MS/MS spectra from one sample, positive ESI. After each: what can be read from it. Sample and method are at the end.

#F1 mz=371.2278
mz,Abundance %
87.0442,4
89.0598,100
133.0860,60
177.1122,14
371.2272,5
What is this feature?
[M+H]+ of C16H34O9; best candidate, uncertain: Octaethylene glycol, OCCOCCOCCOCCOCCOCCOCCOCCO. RT = 3.6 min.
Fragment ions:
  87.0442 = C4H7O2+
  89.0598 = C4H9O2+
  133.0860 = C6H13O3+
  177.1122 = C8H17O4+
  371.2272 = precursor
Chance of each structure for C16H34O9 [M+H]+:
  65% Octaethylene glycol, OCCOCCOCCOCCOCCOCCOCCOCCO
  35% none of these

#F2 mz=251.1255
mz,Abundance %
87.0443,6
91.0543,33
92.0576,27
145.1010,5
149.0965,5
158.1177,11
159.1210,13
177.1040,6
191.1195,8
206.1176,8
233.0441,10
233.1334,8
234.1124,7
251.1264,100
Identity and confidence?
Ion formula C12H20NaO4+; adduct and structure open. Another ion of the same compound would help confirm this. RT = 3.7 min

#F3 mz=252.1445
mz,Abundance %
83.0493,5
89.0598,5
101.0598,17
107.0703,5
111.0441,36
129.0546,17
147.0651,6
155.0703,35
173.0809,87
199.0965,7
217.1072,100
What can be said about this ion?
[M+NH4]+ of C10H18O6; best candidate, uncertain: 6-[2-(2-hydroxyethoxy)ethoxy]-6-oxohexanoic acid, O=C(O)CCCCC(=O)OCCOCCO. RT = 3.5 min.
Fragment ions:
  83.0493 = C5H7O+
  89.0598 = C4H9O2+
  101.0598 = C5H9O2+
  107.0703 = C4H11O3+
  111.0441 = C6H7O2+
  129.0546 = C6H9O3+
  147.0651 = C6H11O4+
  155.0703 = C8H11O3+ loss of C2H11NO3
  173.0809 = C8H13O4+ loss of C2H9NO2
  199.0965 = C10H15O4+ loss of 2 H2O + NH3
  217.1072 = C10H17O5+ loss of H2O + NH3
Chance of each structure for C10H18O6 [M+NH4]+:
  64% 6-[2-(2-hydroxyethoxy)ethoxy]-6-oxohexanoic acid, O=C(O)CCCCC(=O)OCCOCCO
  15% bis(2-hydroxyethyl) hexanedioate, O=C(CCCCC(=O)OCCO)OCCO
  21% none of these

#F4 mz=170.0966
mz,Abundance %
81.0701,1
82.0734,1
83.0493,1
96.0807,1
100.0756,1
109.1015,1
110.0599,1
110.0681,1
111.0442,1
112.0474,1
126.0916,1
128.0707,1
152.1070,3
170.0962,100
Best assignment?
Ion formula probably C12H12N+. The call may need more than this one scan. RT = 3.5 min

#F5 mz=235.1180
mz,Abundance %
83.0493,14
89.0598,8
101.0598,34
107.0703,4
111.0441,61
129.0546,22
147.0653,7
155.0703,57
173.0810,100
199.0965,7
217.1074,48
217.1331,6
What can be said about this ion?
[M+H]+ of C10H18O6; best candidate, uncertain: 6-[2-(2-hydroxyethoxy)ethoxy]-6-oxohexanoic acid, O=C(O)CCCCC(=O)OCCOCCO. RT = 3.5 min.
Fragment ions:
  83.0493 = C5H7O+
  89.0598 = C4H9O2+
  101.0598 = C5H9O2+
  107.0703 = C4H11O3+
  111.0441 = C6H7O2+
  129.0546 = C6H9O3+
  147.0653 = C6H11O4+ loss of C4H8O2
  155.0703 = C8H11O3+ loss of C2H8O3
  173.0810 = C8H13O4+ loss of C2H6O2
  199.0965 = C10H15O4+ loss of 2 H2O
  217.1074 = C10H17O5+ loss of H2O
Chance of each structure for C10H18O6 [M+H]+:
  53% 6-[2-(2-hydroxyethoxy)ethoxy]-6-oxohexanoic acid, O=C(O)CCCCC(=O)OCCOCCO
  18% bis(2-hydroxyethyl) hexanedioate, O=C(CCCCC(=O)OCCO)OCCO
  29% none of these

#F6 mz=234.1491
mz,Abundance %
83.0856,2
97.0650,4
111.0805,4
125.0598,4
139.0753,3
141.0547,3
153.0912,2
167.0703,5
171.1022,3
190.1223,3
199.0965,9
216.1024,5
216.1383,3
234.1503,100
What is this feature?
Ion formula probably C14H20NO2+. RT = 3.5 min.
Fragment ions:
  83.0856 = C6H11+
  97.0650 = C6H9O+
  111.0805 = C7H11O+
  125.0598 = C7H9O2+
  139.0753 = C8H11O2+ loss of C6H9N
  153.0912 = C9H13O2+ loss of C5H7N
  190.1223 = C12H16NO+ loss of C2H4O
  216.1383 = C14H18NO+ loss of H2O
  234.1503 = precursor

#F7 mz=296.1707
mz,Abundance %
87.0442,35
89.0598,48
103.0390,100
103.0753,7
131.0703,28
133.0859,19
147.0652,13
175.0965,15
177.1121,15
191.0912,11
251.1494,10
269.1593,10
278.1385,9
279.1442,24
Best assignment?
[M+NH4]+ of C12H22O7; best candidate, uncertain: 1,4,7,10,13,16-hexaoxacyclooctadecan-2-one, O=C1COCCOCCOCCOCCOCCO1. RT = 3.7 min.
Fragment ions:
  87.0442 = C4H7O2+
  89.0598 = C4H9O2+
  103.0390 = C4H7O3+
  103.0753 = C5H11O2+
  131.0703 = C6H11O3+
  133.0859 = C6H13O3+
  147.0652 = C6H11O4+
  175.0965 = C8H15O4+
  177.1121 = C8H17O4+
  191.0912 = C8H15O5+
  251.1494 = C11H23O6+ loss of CH3NO
  269.1593 = C11H25O7+ loss of HCN
  279.1442 = C12H23O7+ loss of NH3
Chance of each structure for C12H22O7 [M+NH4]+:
  66% 1,4,7,10,13,16-hexaoxacyclooctadecan-2-one, O=C1COCCOCCOCCOCCOCCO1
  34% none of these

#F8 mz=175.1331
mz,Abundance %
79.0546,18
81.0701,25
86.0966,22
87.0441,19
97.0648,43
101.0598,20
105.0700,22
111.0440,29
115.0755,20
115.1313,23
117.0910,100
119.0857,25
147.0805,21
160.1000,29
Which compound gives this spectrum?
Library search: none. No formula scored well. Small ions: 117.0910 C6H13O2+, 115.0755 C6H11O2+, 101.0598 C5H9O2+, 87.0441 C4H7O2+. RT = 3.4 min

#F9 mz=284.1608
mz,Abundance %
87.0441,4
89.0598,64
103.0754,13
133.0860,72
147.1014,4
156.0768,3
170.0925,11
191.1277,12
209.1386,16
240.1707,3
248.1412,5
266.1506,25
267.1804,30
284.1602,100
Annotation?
Ion formula probably C13H22N3O4+. RT = 3.6 min.
Fragment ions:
  87.0441 = C4H7O2+
  89.0598 = C4H9O2+
  103.0754 = C5H11O2+
  133.0860 = C6H13O3+
  147.1014 = C7H15O3+
  156.0768 = C6H10N3O2+
  170.0925 = C7H12N3O2+
  191.1277 = C9H19O4+ loss of C4H3N3
  240.1707 = C12H22N3O2+ loss of CO2
  266.1506 = C13H20N3O3+ loss of H2O
  284.1602 = precursor

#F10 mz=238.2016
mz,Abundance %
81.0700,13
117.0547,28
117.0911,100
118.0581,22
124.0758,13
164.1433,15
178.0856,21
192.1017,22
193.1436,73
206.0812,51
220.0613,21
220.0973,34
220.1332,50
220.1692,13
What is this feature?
Ion formula probably C11H28NO4+. This scan alone may not settle the call. RT = 3.5 min

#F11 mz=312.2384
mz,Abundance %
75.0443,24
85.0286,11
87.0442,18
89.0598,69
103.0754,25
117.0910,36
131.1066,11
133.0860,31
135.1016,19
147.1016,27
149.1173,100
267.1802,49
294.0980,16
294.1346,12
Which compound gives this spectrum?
Likely formula C14H30O6 ([M+NH4]+, ion C14H34NO6+). RT = 3.7 min.
Fragment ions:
  75.0443 = C3H7O2+
  85.0286 = C4H5O2+
  87.0442 = C4H7O2+
  89.0598 = C4H9O2+
  103.0754 = C5H11O2+
  117.0910 = C6H13O2+
  131.1066 = C7H15O2+
  133.0860 = C6H13O3+
  135.1016 = C6H15O3+
  147.1016 = C7H15O3+
  149.1173 = C7H17O3+
  267.1802 = C12H27O6+ loss of C2H7N

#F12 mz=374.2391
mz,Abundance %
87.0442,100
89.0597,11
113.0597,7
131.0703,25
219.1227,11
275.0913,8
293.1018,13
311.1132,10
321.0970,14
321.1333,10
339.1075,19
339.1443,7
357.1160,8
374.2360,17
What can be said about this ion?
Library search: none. No formula scored well. Small ions: 131.0703 C6H11O3+, 113.0597 C6H9O2+, 89.0597 C4H9O2+, 87.0442 C4H7O2+. RT = 3.5 min

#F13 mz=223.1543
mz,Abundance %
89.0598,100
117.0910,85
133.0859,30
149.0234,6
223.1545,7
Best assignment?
[M+H]+ of C10H22O5; best candidate, uncertain: 3,6,9,12-Tetraoxatetradecan-1-ol, CCOCCOCCOCCOCCO. Class: Organooxygen compounds. RT = 3.6 min.
Fragment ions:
  89.0598 = C4H9O2+
  117.0910 = C6H13O2+
  133.0859 = C6H13O3+ loss of C4H10O2
  223.1545 = precursor
Chance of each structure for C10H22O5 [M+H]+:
  56% 3,6,9,12-Tetraoxatetradecan-1-ol, CCOCCOCCOCCOCCO
  44% none of these

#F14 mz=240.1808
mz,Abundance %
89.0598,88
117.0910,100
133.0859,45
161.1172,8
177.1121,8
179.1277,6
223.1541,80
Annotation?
[M+NH4]+ of C10H22O5; best candidate, uncertain: 3,6,9,12-Tetraoxatetradecan-1-ol, CCOCCOCCOCCOCCO. RT = 3.6 min.
Fragment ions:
  89.0598 = C4H9O2+
  117.0910 = C6H13O2+
  161.1172 = C8H17O3+ loss of C2H9NO2
  177.1121 = C8H17O4+ loss of C2H9NO
  179.1277 = C8H19O4+ loss of C2H7NO
  223.1541 = C10H23O5+ loss of NH3
Chance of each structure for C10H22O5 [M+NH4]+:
  69% 3,6,9,12-Tetraoxatetradecan-1-ol, CCOCCOCCOCCOCCO
  31% none of these

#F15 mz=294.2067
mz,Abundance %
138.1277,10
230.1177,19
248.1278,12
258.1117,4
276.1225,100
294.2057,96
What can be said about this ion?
Ion formula probably C17H28NO3+. This scan alone may not settle the call. RT = 3.6 min

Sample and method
Source given for the study: environmental samples
Mass spectrometer: Q Exactive
Preparation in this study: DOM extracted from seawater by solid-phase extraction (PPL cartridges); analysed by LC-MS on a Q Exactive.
Setting: coral reef
Extract: solid-phase extraction (PPL)
Method: Q Exactive LC-MS
Material: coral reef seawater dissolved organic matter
Title: DOM - Curacao Coral Reef
Repository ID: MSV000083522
